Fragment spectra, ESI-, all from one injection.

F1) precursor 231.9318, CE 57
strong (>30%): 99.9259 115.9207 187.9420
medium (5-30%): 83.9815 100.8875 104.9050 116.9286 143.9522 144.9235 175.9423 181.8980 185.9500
Likely inorganic or metal-containing ion. RT = 11.8 min

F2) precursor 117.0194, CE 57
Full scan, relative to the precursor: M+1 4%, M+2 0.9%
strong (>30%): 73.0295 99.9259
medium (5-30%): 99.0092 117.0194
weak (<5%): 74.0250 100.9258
[M-H]- of C4H6O4, probably Succinic acid, O=C(O)CCC(=O)O. RT = 11.8 min

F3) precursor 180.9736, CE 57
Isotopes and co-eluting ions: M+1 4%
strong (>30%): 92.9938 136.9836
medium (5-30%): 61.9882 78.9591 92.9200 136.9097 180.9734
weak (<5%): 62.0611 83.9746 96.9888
Likely inorganic or metal-containing ion. RT = 11.8 min

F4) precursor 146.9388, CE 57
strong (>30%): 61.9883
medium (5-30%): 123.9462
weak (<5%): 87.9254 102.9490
Likely inorganic or metal-containing ion. The spectrum may be mixed. RT = 11.9 min

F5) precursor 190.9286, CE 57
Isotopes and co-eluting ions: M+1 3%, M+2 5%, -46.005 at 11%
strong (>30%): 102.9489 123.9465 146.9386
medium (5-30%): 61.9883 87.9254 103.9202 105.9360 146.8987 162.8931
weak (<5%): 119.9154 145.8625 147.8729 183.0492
Likely inorganic or metal-containing ion. RT = 11.8 min

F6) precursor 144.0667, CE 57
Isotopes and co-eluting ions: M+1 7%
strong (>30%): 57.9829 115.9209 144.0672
The ion is C6H10NO3-. This scan alone may not settle the call. RT = 11.9 min

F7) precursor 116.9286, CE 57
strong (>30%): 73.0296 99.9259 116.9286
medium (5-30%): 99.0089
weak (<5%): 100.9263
No formula scored well. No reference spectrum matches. The spectrum may be mixed. RT = 11.8 min

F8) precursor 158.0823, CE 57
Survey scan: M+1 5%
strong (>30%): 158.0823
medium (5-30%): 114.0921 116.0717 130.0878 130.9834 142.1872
[M-H]- of C7H13NO3; best candidate, uncertain: C2:0 N-Acyl 5-aminovaleric acid, CC(=O)NCCCCC(=O)O. RT = 11.8 min.
Peaks: 158.0823 = C7H12NO3- precursor; 130.0878 = C6H12NO2- loss of CO; 116.0717 = C5H10NO2- loss of C2H2O; 114.0921 = C6H12NO- loss of CO2
Ranked candidates for C7H13NO3 [M-H]-: C2:0 N-Acyl 5-aminovaleric acid, CC(=O)NCCCCC(=O)O (53%); 2-formamido-4-methylpentanoic acid, CC(C)CC(NC=O)C(=O)O (4%); none of these (43%)

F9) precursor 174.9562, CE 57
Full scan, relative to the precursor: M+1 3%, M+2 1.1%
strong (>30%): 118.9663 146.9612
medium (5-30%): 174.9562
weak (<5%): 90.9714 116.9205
Probably not a sample metabolite as such: calcium adduct ion, CaC3H3O6-. RT = 11.8 min

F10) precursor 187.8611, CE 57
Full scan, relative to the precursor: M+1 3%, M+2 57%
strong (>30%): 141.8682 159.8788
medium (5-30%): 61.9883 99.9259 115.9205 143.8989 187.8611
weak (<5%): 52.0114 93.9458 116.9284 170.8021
Likely inorganic or metal-containing ion. RT = 11.8 min

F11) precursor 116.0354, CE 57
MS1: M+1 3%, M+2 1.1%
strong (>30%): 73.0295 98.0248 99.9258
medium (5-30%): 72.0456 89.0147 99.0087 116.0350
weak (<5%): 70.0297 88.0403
The ion is C4H6NO3-. RT = 11.8 min.
Peaks: 116.0350 = C4H6NO3- precursor; 99.0087 = C4H3O3- loss of NH3; 98.0248 = C4H4NO2- loss of H2O; 73.0295 = C3H5O2- loss of HNCO; 72.0456 = C3H6NO- loss of CO2; 70.0297 = C3H4NO- loss of CH2O2

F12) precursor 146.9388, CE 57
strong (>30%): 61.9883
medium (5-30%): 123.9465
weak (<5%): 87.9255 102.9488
Likely inorganic or metal-containing ion. This scan alone may not settle the call. The spectrum may be mixed. RT = 11.8 min

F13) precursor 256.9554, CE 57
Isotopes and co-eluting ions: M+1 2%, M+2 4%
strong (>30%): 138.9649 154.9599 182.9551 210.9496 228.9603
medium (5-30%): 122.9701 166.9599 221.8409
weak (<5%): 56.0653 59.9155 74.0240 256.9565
Likely inorganic or metal-containing ion. RT = 11.8 min

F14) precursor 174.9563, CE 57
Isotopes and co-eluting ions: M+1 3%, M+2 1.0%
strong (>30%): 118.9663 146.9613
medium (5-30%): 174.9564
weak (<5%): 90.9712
Probably not a sample metabolite as such: calcium adduct ion, CaC3H3O6-. RT = 11.9 min

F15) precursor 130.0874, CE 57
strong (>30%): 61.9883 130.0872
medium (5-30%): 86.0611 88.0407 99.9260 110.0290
The ion is C6H12NO2-. The spectrum may be mixed. RT = 11.8 min

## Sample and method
Organism listed for the study: Eggerthella lenta
MS platform: Thermo Q Exactive HF hybrid Orbitrap
Sample metadata: time point: TP3; strain: c; arg group: HR; sample: HR_c_TP3i_2; chromatography: HILIC; ACQUITY UPLC BEH Amide (150 x 2.1mm,1.7um)
Data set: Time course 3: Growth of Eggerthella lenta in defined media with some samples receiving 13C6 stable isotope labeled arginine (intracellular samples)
